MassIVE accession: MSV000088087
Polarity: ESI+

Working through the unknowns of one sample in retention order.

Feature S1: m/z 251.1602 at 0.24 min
**dominant [> 20 %]** 72.081 [C4H10N+ (loss of C6H13NO5)], 84.081 [C5H10N+ (loss of C5H13NO5)], 114.893, 130.087 [C6H12NO2+ (loss of C4H11NO3)]
**intermediate [5–20 %]** 70.065 [C4H8N+ (loss of C6H15NO5)], 86.097 [C5H12N+ (loss of C5H11NO5)], 110.071, 112.896, 116.891, 198.113 [C10H16NO3+ (loss of 2 H2O + NH3)], 215.965, 216.123 [C10H18NO4+ (loss of H2O + NH3)], 234.097, 251.160 [C10H23N2O5+ precursor]
Interpretation: Likely formula C10H22N2O5 ([M+H]+, ion C10H23N2O5+). Class: Organooxygen compounds.
Chance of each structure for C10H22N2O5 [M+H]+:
  0.08 NCCCCNCC(=O)C(O)C(O)C(O)CO (in silico)
  0.05 NCCCCNCC1(O)OCC(O)C(O)C1O (in silico)
  0.04 NCCCCNCC1(O)OC(CO)C(O)C1O (in silico)
  0.83 not listed

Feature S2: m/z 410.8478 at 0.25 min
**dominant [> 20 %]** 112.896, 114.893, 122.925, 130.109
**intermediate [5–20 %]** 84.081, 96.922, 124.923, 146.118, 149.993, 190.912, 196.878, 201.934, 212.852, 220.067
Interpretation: By mass alone: 146.118 C7H16NO2+, 84.081 C5H10N+.

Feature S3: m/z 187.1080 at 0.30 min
**dominant [> 20 %]** 70.065 [C4H8N+ (loss of C4H7NO3)], 72.081 [C4H10N+ (loss of C4H5NO3)], 116.071 [C5H10NO2+ (loss of C3H5NO)], 165.007
**intermediate [5–20 %]** 84.045 [C4H6NO+ (loss of C4H9NO2)], 84.081 [C5H10N+ (loss of C3H5NO3)], 117.074, 126.092 [C7H12NO+ (loss of CH3NO2)], 128.071 [C6H10NO2+ (loss of C2H5NO)], 137.012, 142.087 [C7H12NO2+ (loss of CH3NO)], 187.108 [C8H15N2O3+ precursor]
**minor [≤ 5 %]** 100.076 [C5H10NO+ (loss of C3H5NO2)], 155.023
Interpretation: Likely formula C8H14N2O3 ([M+H]+, ion C8H15N2O3+).
Chance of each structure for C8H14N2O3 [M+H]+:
  0.29 Alanyl-proline, CC(N)C(=O)N1CCCC1C(=O)O
  0.03 1-[2-(methylamino)acetyl]pyrrolidine-2-carboxylic acid, CNCC(=O)N1CCCC1C(=O)O
  0.68 not listed
